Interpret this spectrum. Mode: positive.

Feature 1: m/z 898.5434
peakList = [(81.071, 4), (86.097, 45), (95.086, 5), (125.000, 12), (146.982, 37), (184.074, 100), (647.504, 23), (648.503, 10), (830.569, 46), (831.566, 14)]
Small ions: 95.086 C7H11+, 86.097 C5H12N+. No formula scored well. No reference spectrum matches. tR 12.6 min.

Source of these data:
Source: Homo sapiens
MS platform: Q-Exactive
Preparation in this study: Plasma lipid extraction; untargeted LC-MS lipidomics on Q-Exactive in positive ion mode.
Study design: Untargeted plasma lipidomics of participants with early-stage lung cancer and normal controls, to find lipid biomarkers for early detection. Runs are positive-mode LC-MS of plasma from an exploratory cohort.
Method: positive mode LC-MS, Q-Exactive
Material: plasma
Clinical group: normal control
Title: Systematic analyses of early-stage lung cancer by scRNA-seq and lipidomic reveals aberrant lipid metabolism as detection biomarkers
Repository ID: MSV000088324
